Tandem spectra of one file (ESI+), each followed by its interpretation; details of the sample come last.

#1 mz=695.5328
dominant [above 20% of base peak]: 554.514 [C34H68NO4+]	555.518	695.535 [C36H76N2O8P+ (precursor)]
intermediate [5-20%]: 282.278 [C18H36NO+]	300.287	356.261	556.523
Result: A weak lead: PE 31:0, C36H72NO8P, [M+NH4]+. This scan alone may not settle the call. Estimated probability 0.69. Retention 11.2 min.

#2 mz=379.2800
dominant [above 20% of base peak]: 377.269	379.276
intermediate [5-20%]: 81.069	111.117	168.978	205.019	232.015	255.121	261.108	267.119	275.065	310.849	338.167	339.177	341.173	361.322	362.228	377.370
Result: By mass alone: 111.117 C8H15+, 81.069 C6H9+. Retention 10.7 min.

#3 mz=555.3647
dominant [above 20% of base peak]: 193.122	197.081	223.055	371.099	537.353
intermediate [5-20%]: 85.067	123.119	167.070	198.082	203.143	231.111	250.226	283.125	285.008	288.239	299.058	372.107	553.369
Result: Best ion formula, uncertain: C32H52NaO6+. Retention 11.0 min.

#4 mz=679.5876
dominant [above 20% of base peak]: 351.286 [C20H40NaO3+]	352.289	611.349
intermediate [5-20%]: 125.073	184.070	194.094	211.158	217.120	285.155	306.116	349.266	438.363	501.350	530.762	609.404	611.687	676.400	676.483
Result: Best ion formula, uncertain: C40H80NaO6+. This scan alone may not settle the call. Estimated probability 0.73. Retention 10.4 min.

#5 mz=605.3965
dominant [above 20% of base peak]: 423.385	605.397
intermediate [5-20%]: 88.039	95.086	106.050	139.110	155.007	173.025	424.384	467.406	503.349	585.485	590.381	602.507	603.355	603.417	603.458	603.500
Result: By mass alone: 106.050 C3H8NO3+, 95.086 C7H11+, 88.039 C3H6NO2+. Retention 11.0 min.

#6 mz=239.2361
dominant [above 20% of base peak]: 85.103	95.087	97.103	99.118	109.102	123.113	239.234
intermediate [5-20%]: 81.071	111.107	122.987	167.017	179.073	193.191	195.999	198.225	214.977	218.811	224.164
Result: Best ion formula, uncertain: C16H31O+. Retention 10.3 min.

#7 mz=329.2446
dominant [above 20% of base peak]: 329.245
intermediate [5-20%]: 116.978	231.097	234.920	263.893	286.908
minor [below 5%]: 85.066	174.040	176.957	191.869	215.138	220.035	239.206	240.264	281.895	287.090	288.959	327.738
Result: The ion is C20H34NaO2+. This ion alone may not settle the call. Retention 11.2 min.

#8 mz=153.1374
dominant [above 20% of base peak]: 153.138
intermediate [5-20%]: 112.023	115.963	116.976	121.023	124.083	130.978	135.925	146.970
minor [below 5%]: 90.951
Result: Best ion formula, uncertain: C9H17N2+. This scan alone may not settle the call. Retention 11.0 min.

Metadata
Organism: Mus musculus
Instrument: maXis
Time: 6 months
Antibiotics: none
Extract: ethanol-water (9:1)
Material: feces
Genotype: wild type
Method: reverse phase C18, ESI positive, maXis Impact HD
Health: NASH, obesity
Strain: C57Bl/6
Treatment: high-fat diet
Dataset: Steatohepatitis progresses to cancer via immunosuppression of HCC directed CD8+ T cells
